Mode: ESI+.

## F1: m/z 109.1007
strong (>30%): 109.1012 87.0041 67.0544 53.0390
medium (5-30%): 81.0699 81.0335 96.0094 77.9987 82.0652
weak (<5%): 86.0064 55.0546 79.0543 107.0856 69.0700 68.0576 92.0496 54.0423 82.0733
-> Main product ions: 81.0699 C6H9+, 67.0544 C5H7+, 55.0546 C4H7+, 53.0390 C4H5+. Composition C8H13+; not identified further. Possibly formed in the source. It comes off at 342 s.

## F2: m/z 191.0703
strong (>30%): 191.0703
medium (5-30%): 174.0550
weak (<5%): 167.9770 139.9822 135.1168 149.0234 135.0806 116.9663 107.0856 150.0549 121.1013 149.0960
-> Reads as calcium adduct ion (CaC5H15N2O3+). It comes off at 342 s.

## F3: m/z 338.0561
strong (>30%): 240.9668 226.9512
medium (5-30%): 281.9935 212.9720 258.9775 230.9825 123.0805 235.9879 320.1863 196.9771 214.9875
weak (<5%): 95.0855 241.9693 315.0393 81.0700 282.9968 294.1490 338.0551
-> Likely inorganic or metal-containing ion. It comes off at 342 s.

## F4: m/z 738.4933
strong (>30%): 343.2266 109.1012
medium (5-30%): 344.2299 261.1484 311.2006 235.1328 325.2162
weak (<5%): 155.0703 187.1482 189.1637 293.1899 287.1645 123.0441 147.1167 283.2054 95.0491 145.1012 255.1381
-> Formula candidates: C44H68NO8+, score 0.62. Top candidate: [M+H]+ of C44H67NO8. Under C44H68NO8+: fragments: 343.2266 C22H31O3+, 261.1484 C16H21O3+, 109.1012 C8H13+. It comes off at 342 s.

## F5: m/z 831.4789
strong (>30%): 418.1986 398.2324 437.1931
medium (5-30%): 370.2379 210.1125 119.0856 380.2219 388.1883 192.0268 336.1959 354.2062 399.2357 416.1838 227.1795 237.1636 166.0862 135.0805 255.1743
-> Best ion formula, uncertain: C48H67N2O10+. It comes off at 343 s.

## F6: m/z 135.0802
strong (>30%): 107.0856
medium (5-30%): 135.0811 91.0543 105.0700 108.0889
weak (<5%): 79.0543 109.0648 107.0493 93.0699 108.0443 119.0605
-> Peaks explained: 107.0856 C8H11+, 105.0700 C8H9+, 91.0543 C7H7+, 79.0543 C6H7+. Likely formula C9H10O ([M+H]+, ion C9H11O+). Class: Benzene and substituted derivatives. It comes off at 344 s.
Ranked candidates for C9H10O [M+H]+: 3,4-Dimethylbenzaldehyde, Cc1ccc(C=O)cc1C: 0.15 | 2,4-Dimethylbenzaldehyde, Cc1ccc(C=O)c(C)c1: 0.07 | 3,5-Dimethylbenzaldehyde, Cc1cc(C)cc(C=O)c1: 0.04 | something else: 0.74

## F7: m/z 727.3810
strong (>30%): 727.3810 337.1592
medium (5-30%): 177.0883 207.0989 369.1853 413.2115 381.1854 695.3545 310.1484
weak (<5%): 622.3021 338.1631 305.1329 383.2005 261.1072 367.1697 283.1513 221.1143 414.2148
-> Main product ions: 695.3545 C26H48N12NaO9+, 622.3021 C23H41N11NaO8+, 310.1484 C11H21N5NaO4+. Best ion formula, uncertain: C27H52N12NaO10+. It comes off at 345 s.
Ranked candidates for C27H52N12O10 [M+Na]+: COCN(COC)c1nc(N(COC)COC)nc(N(COC)CN(COC)c2nc(N(COC)COC)nc(N(COC)COC)n2)n1: 0.46 | something else: 0.54

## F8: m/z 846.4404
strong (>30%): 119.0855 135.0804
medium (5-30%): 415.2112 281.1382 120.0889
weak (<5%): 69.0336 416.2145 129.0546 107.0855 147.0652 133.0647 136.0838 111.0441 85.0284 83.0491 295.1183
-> [2M+NH4]+ of C24H30O6; a weak lead is Dimethyldibenzylidene sorbitol, Cc1ccc(C2OC3COC(c4ccc(C)c(C)c4)OC3C(C(O)CO)O2)cc1C or something close to it. This ion alone may not settle the call. It comes off at 346 s.

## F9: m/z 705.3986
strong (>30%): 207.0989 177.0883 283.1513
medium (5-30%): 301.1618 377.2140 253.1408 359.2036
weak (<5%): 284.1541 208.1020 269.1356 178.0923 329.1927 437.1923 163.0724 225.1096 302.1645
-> Formula candidates: C40H58NaO9+, score 0.19. It comes off at 346 s.

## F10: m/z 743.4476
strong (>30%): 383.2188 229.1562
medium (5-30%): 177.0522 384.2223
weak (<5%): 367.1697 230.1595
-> Best ion formula, uncertain: C44H64NaO8+. It comes off at 347 s.

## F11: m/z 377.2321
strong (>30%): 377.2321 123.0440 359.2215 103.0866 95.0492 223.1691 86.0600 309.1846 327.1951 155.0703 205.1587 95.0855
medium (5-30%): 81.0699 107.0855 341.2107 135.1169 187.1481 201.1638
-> Likely formula C22H32O5 ([M+H]+, ion C22H33O5+). Class: Prenol lipids. It comes off at 348 s.

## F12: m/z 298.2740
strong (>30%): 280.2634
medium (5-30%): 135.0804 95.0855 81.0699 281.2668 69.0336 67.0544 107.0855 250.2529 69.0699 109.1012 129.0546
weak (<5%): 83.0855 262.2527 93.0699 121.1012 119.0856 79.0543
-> Tentatively the lipid SPB 18:2;O2 (C18H35NO2, [M+H]+). It comes off at 348 s.

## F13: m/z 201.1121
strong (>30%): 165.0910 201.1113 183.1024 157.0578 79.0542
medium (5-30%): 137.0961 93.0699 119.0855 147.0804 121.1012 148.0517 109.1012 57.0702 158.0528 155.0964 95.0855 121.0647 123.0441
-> Likely formula C10H16O4 ([M+H]+, ion C10H17O4+). It comes off at 348 s.

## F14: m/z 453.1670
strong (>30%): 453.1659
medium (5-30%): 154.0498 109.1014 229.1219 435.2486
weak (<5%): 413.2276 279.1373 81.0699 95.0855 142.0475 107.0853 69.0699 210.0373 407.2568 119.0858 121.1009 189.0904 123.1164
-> Peaks explained: 229.1219 C15H17O2+, 109.1014 C8H13+. Likely formula C24H30O6 ([M+K]+, ion C24H30KO6+). It comes off at 348 s.

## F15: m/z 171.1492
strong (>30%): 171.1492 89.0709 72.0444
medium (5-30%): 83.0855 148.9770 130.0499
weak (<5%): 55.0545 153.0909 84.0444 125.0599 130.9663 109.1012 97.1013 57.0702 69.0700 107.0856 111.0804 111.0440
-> Assigned ions: 109.1012 C8H13+, 89.0709 C3H9N2O+, 84.0444 C4H6NO+, 83.0855 C6H11+, 72.0444 C3H6NO+, 55.0545 C4H7+. [M+H]+ of C9H18N2O; best candidate, uncertain: 3-Cyclohexyl-1,1-dimethylurea, CN(C)C(=O)NC1CCCCC1. It comes off at 349 s.
Ranked candidates for C9H18N2O [M+H]+: 3-Cyclohexyl-1,1-dimethylurea, CN(C)C(=O)NC1CCCCC1: 0.62 | something else: 0.38

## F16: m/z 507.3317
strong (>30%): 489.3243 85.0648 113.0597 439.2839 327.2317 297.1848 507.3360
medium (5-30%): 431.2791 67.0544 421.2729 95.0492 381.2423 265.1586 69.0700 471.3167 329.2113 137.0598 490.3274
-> Likely formula C29H46O7 ([M+H]+, ion C29H47O7+). It comes off at 351 s.

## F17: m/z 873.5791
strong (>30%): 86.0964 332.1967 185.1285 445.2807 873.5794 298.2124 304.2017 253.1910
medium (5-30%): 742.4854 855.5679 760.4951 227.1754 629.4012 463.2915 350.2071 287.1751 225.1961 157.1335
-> Losses from the precursor: H2O to 855.5679. Low-mass fragments fit 157.1335 C8H17N2O+, 86.0964 C5H12N+. Often a marker: 86.0964 (leucine or isoleucine immonium); isomers are possible. It comes off at 352 s.

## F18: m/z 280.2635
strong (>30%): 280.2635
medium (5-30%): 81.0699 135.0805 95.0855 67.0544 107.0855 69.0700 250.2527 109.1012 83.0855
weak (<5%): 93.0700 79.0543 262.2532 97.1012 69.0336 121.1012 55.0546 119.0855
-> Tentatively the lipid SPB 18:2;O2 (C18H35NO2, [M+H-H2O]+). It comes off at 353 s.

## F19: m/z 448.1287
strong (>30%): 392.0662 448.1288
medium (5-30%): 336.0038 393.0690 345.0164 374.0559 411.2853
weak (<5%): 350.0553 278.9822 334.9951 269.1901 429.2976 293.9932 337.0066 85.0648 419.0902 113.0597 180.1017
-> Likely metal adduct ion. It comes off at 354 s.

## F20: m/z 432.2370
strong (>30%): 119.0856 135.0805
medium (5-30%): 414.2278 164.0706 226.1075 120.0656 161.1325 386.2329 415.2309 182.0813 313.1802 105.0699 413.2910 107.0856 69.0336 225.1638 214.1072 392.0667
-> Likely formula C24H33NO6 ([M+H]+, ion C24H34NO6+). A better scan would help confirm this. It comes off at 354 s.

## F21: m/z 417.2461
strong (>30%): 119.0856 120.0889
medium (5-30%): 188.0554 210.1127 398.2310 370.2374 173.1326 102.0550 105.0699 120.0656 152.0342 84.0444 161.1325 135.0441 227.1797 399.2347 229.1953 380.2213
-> Best ion formula, uncertain: C24H34NO5+. What was isolated is the M+1 isotope of that ion. It comes off at 354 s.

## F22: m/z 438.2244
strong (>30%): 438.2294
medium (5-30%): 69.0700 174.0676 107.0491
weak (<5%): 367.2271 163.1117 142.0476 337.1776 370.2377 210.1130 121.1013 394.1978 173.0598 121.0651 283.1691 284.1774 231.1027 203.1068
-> Low-mass fragments fit 163.1117 C11H15O+, 121.1013 C9H13+, 121.0651 C8H9O+, 107.0491 C7H7O+, 69.0700 C5H9+. It comes off at 355 s.

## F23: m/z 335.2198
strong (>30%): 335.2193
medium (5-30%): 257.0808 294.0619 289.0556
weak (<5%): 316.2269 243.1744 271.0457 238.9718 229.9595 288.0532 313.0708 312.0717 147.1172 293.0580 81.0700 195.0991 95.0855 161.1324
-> Composition C18H32NaO4+; not identified further. A better scan would help confirm this. It comes off at 356 s.

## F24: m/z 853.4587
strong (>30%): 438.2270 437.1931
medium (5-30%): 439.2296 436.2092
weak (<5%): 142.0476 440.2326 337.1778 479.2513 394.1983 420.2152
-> Best ion formula, uncertain: C48H66N2NaO10+. This ion alone may not settle the call. It comes off at 356 s.

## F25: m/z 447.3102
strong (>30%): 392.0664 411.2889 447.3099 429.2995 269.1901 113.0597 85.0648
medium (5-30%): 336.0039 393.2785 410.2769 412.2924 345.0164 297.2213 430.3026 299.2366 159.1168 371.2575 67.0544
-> Composition C27H43O5+; not identified further. Class: Steroids and steroid derivatives. It comes off at 356 s.

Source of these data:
Species: Alternaria
Instrument: Q Exactive
Sample metadata: time: 3 weeks; material: fungal culture extract; extract: ethyl acetate; method: C18 reverse phase, positive ESI, Q Exactive
Title: Chemical and Genetic Fungal Diversity
